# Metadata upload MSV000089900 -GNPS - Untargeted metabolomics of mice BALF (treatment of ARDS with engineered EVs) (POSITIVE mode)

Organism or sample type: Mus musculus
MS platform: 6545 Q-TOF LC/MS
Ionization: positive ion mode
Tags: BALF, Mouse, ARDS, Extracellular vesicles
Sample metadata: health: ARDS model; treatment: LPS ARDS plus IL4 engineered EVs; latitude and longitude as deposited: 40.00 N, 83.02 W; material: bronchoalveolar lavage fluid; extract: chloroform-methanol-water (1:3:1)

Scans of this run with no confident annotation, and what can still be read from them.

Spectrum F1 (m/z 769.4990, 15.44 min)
major (> 15 %):
769.4980 [precursor],195.0037 [C3H9NaO6P+]
minor (≤ 15 %):
756.5471,723.4917 [C39H73NaO8P+ loss of CH2O2],598.4908,597.4868,575.5046,457.2236,220.9957,184.0734,146.9813 [C2H5NaO4P+],110.0713,89.0558,67.0176 [C4H3O+],57.0693 [C4H9+]
Call: Ion C40H75NaO10P+, likely [M+Na]+ of C40H75O10P; structure open. Class: Glycerophospholipids. (p = 0.79)

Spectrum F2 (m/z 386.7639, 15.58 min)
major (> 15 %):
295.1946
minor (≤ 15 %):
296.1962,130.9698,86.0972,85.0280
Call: Unknown.

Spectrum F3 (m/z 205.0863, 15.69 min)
major (> 15 %):
149.0229 [C8H5O3+ loss of C4H8],110.9731
minor (≤ 15 %):
154.9759,93.0345 [C6H5O+],57.0714
Call: Composition C12H13O3+; not identified further. (p = 1.00).
Chance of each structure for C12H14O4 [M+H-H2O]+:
- Diethyl phthalate, CCOC(=O)c1ccccc1C(=O)OCC (0.30)
- Monobutyl phthalate, CCCCOC(=O)c1ccccc1C(=O)O (0.06)
- not listed (0.64)

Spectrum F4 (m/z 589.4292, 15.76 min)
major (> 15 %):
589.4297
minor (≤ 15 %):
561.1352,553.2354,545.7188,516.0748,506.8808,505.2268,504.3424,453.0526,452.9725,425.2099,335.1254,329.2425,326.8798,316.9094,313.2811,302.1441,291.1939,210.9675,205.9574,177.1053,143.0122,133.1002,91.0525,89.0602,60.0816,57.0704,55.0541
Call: No annotation.

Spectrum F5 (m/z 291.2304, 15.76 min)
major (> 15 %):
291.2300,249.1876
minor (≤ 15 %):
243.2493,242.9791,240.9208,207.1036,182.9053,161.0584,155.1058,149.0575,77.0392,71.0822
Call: Ion formula probably C17H32NaO2+. Another ion of the same compound would help confirm this.

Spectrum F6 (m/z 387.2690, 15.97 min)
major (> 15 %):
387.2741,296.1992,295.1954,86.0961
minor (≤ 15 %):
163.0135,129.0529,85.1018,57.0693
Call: Tentative formulas, best first: C20H39N2O3S+ 0.23.

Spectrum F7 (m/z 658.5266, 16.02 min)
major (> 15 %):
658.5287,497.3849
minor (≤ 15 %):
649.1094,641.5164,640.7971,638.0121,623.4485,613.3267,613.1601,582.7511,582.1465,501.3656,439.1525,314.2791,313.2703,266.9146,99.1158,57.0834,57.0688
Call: Tentatively CCCCC(CC)C(=O)OCC(COC(=O)C(CC)CCCC)(COC(=O)C(CC)CCCC)COC(=O)C(CC)CCCC (C37H68O8, [M+NH4]+).

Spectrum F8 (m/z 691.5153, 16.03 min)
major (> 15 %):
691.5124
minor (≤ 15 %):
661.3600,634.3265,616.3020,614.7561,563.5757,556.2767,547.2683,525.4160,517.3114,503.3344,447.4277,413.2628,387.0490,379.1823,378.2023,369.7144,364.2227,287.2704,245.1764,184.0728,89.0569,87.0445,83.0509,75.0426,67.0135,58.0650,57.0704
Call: Unknown.

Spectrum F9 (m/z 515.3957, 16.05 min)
major (> 15 %):
371.2807 [C21H39O5+],57.0698 [C4H9+]
minor (≤ 15 %):
497.3878,447.0042,444.7491,433.8163,427.0616,412.3102,392.3652,372.2841,354.1516,353.1582,302.1432,295.1950,272.9467,251.1237,246.9019,242.2863,189.1129 [C9H17O4+],153.0913 [C9H13O2+],149.0959 [C10H13O+],147.0792,131.0858 [C10H11+],109.1005 [C8H13+],99.1147,89.0621,87.0425,83.0495 [C5H7O+]
Call: Ion C29H55O7+, likely [M+H]+ of C29H54O7; structure open. (p = 0.77)

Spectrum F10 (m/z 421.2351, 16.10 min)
major (> 15 %):
421.2336 [precursor],321.1454 [C12H27NaO6P+],146.9821 [C2H5NaO4P+]
minor (≤ 15 %):
389.1687,377.2681,266.2811,238.9240,221.0520,203.0475,89.0580,83.0869
Call: Tentatively Tri(butoxyethyl)phosphate, CCCCOCCOP(=O)(OCCOCCCC)OCCOCCCC (C18H39O7P, [M+Na]+). Class: Organic phosphoric acids and derivatives. (p = 0.56).
Chance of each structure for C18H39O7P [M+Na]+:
- Tri(butoxyethyl)phosphate, CCCCOCCOP(=O)(OCCOCCCC)OCCOCCCC (0.68)
- not listed (0.32)

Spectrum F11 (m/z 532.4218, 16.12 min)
major (> 15 %):
371.2802 [C21H39O5+],57.0702 [C4H9+]
minor (≤ 15 %):
497.3802,372.2809,245.1726,99.1160 [C7H15+],83.0492 [C5H7O+]
Call: Tentatively CCCCC(CC)C(=O)OCC(CO)(COC(=O)C(CC)CCCC)COC(=O)C(CC)CCCC or a related isomer (C29H54O7, [M+NH4]+). Class: Fatty Acyls. (p = 0.51).
Chance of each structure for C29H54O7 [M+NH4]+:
- CCCCC(CC)C(=O)OCC(CO)(COC(=O)C(CC)CCCC)COC(=O)C(CC)CCCC (0.39)
- CCCC(CCC)C(=O)OCC(CO)(COC(=O)C(CCC)CCC)COC(=O)C(CCC)CCC (in silico) (0.05)
- CCCCCCCC(=O)OCC(CO)(COC(=O)CCCCCCC)COC(=O)CCCCCCC (0.03)
- not listed (0.53)

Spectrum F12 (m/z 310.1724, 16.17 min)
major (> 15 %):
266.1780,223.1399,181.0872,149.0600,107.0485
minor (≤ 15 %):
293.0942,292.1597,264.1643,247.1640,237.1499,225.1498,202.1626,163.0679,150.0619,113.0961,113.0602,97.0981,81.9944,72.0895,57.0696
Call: Unassigned.

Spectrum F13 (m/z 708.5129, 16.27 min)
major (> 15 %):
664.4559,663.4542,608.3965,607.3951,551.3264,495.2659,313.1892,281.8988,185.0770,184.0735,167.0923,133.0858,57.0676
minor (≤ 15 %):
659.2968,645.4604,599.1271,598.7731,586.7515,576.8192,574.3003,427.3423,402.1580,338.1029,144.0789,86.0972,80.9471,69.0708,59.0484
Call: Neutral losses: C2H7N to 663.4542.

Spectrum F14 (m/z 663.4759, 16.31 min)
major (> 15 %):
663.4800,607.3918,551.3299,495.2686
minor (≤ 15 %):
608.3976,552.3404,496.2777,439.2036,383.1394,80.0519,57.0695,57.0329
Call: No confident match or formula.

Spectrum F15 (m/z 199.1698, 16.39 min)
major (> 15 %):
111.1168 [C8H15+ loss of C4H8O2],71.0837,69.0696 [C5H9+],57.0712,55.0532 [C4H7+]
minor (≤ 15 %):
157.0626,132.9632,123.0980,84.9608,58.9415
Call: Composition C12H23O2+; not identified further. A better scan would help confirm this. (p = 0.98).
Chance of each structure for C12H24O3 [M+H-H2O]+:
- CC(C)C(=O)OCC(C)(C)C(O)C(C)C (0.10)
- not listed (0.90)

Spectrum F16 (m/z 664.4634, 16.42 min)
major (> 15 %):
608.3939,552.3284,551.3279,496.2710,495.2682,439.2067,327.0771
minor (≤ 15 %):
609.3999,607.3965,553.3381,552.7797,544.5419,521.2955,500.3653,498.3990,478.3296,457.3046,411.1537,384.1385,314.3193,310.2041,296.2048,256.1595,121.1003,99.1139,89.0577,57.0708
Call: Ion formula probably C34H66NO11+. A better scan would help confirm this.

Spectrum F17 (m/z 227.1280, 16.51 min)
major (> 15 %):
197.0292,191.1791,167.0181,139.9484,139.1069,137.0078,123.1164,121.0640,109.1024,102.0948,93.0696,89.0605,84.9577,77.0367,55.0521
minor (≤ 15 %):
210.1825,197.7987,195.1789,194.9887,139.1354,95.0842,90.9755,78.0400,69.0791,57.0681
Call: Composition C12H19O4+; not identified further. A better scan would help confirm this. Some main peaks are unassigned, so the spectrum may be mixed.

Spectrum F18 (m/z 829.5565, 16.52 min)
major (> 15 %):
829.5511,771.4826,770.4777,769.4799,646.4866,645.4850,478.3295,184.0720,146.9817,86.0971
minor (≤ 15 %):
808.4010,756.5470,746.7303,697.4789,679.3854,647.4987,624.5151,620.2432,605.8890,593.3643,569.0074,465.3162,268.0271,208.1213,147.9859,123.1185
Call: A weak lead: PC 38:6, C46H80NO8P, [M+Na]+. The selected precursor is its M+1 isotope peak. (p = 0.65)

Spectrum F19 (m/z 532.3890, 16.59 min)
major (> 15 %):
515.3600 [C28H51O8+ loss of NH3],403.2303 [C20H35O8+ from *c1ccc(OCCOCCOCCOCCOCCOCCOCCO)cc1],321.2432,277.2164 [C18H29O2+ from *CCOCCOc1ccc(C(C)(C)CC(C)(C)C)cc1],233.1891 [C16H25O+ from *CCOc1ccc(C(C)(C)CC(C)(C)C)cc1],209.1172 [C12H17O3+],177.1114,165.0906 [C10H13O2+],147.0828,133.0861,121.0647 [C8H9O+],108.0798,89.0599,87.0458,57.0693 [C4H9+ from *C(C)(C)C]
minor (≤ 15 %):
532.3918,516.3601,511.2710,359.2005,260.2127,259.2051 [C18H27O+],253.1416,235.1540 [C11H23O5+],235.1334 [C14H19O3+],191.1085,175.1102,167.1078 [C10H15O2+],88.0452
Call: Likely CC(C)(C)CC(C)(C)c1ccc(OCCOCCOCCOCCOCCOCCOCCO)cc1 (C28H50O8, [M+NH4]+). (p = 0.77).
Chance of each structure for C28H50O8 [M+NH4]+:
- CC(C)(C)CC(C)(C)c1ccc(OCCOCCOCCOCCOCCOCCOCCO)cc1 (0.77)
- not listed (0.23)
